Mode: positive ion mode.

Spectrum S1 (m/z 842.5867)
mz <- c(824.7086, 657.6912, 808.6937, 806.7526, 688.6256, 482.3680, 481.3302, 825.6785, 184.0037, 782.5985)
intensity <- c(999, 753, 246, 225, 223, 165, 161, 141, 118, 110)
Ion formula probably C46H85NO10P+. This scan alone may not settle the call. Some main peaks are unassigned, so the spectrum may be mixed. Retention time: 44.3 min.

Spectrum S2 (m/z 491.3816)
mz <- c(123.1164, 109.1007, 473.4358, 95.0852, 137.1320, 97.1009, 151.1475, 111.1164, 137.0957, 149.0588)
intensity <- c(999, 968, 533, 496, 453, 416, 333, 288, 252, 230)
Fragments with one fitting formula: 151.1475 C11H19+, 137.1320 C10H17+, 123.1164 C9H15+, 111.1164 C8H15+, 109.1007 C8H13+, 97.1009 C7H13+, 95.0852 C7H11+. Retention time: 44.4 min.

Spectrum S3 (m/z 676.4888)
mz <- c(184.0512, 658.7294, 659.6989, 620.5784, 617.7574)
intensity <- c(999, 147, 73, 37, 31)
Candidate ion formulas, none certain: C36H71NO8P+ (34% of fragment height). Retention time: 45.0 min.

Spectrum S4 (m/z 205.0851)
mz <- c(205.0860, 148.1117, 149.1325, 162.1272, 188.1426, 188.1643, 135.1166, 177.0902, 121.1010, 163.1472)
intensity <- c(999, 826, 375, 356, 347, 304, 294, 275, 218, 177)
Ion formula probably C12H13O3+. This spectrum alone may not be enough to confirm it. Retention time: 45.1 min.

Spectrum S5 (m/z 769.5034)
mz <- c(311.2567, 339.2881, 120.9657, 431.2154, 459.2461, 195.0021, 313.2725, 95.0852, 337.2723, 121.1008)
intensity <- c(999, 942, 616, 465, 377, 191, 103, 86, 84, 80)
Fragments with one fitting formula: 121.1008 C9H13+, 95.0852 C7H11+. Retention time: 45.3 min.

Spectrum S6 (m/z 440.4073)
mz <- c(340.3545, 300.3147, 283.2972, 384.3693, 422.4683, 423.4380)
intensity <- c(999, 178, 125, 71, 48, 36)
Likely formula C27H53NO3 ([M+H]+, ion C27H54NO3+). This scan alone may not settle the call. Retention time: 45.8 min.
Chance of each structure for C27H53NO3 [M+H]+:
  CCCCCCCCCCCCCCCC(=O)OCCN1C(C)(C)CC(O)CC1(C)C (in silico) (18%)
  not listed (82%)
Assigned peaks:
  283.2972 C19H39O+
  340.3545 C22H46NO+

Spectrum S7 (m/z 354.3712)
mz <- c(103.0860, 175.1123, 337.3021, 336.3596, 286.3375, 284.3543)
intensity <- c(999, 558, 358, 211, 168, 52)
Ion formula probably C23H48NO+. Some main peaks are unassigned, so the spectrum may be mixed. Retention time: 45.8 min.

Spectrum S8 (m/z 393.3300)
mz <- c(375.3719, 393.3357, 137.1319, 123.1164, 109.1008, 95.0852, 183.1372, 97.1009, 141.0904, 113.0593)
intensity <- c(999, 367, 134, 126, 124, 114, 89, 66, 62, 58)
Fragments with one fitting formula: 137.1319 C10H17+, 123.1164 C9H15+, 109.1008 C8H13+, 97.1009 C7H13+, 95.0852 C7H11+. Retention time: 46.0 min.

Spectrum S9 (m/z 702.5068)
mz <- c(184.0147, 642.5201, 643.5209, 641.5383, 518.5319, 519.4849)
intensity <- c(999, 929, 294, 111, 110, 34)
Ion formula probably C38H73NO8P+. This scan alone may not settle the call. Retention time: 47.3 min.
Assigned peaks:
  184.0147 C7H7NO3P+

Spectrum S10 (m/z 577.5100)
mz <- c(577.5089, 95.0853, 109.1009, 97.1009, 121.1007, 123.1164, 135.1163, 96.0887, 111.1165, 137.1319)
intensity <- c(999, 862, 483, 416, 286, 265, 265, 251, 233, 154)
Fragments with one fitting formula: 137.1319 C10H17+, 135.1163 C10H15+, 123.1164 C9H15+, 121.1007 C9H13+, 111.1165 C8H15+, 109.1009 C8H13+, 97.1009 C7H13+, 95.0853 C7H11+. Retention time: 47.6 min.

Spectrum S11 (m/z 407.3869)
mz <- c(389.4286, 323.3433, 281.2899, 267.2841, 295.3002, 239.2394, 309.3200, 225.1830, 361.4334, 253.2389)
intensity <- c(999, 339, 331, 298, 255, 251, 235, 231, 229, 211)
Composition C27H51O2+; not identified further. This scan alone may not settle the call. Some main peaks are unassigned, so the spectrum may be mixed. Retention time: 48.8 min.

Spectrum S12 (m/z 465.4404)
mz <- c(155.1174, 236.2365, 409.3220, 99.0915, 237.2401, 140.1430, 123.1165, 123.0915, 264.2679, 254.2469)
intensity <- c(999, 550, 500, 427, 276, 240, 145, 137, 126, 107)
Fragments with one fitting formula: 140.1430 C9H18N+, 123.1165 C9H15+, 123.0915 C7H11N2+, 99.0915 C5H11N2+. Retention time: 48.8 min.

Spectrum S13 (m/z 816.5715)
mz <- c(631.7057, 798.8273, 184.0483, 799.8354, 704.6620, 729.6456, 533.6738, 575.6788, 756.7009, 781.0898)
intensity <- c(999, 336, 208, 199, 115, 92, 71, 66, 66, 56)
Ion formula probably C44H83NO10P+. Another ion of the same compound would help confirm this. Some main peaks are unassigned, so the spectrum may be mixed. Retention time: 48.9 min.

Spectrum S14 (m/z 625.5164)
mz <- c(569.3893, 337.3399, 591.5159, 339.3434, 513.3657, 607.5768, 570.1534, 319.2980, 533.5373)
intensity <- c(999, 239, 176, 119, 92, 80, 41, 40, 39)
Composition C41H69O4+; not identified further. This scan alone may not settle the call. Some main peaks are unassigned, so the spectrum may be mixed. Retention time: 49.0 min.

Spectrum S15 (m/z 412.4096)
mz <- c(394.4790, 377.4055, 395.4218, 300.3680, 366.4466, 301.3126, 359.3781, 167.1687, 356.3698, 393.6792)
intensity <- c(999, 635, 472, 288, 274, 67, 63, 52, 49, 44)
Composition C26H54NO2+; not identified further. This scan alone may not settle the call. Some main peaks are unassigned, so the spectrum may be mixed. Retention time: 49.6 min.

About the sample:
Sample origin: Homo sapiens
MS platform: LTQ Orbitrap Velos
Study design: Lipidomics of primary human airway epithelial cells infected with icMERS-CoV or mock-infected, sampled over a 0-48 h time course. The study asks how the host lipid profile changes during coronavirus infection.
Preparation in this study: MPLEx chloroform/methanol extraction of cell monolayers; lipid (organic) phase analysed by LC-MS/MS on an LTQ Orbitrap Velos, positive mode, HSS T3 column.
Run details: time: 36 h; treatment: mock infection; method: lipidomics LC-MS/MS positive mode, HSS T3 column, LTQ Orbitrap Velos; material: primary human airway epithelial cells
Dataset: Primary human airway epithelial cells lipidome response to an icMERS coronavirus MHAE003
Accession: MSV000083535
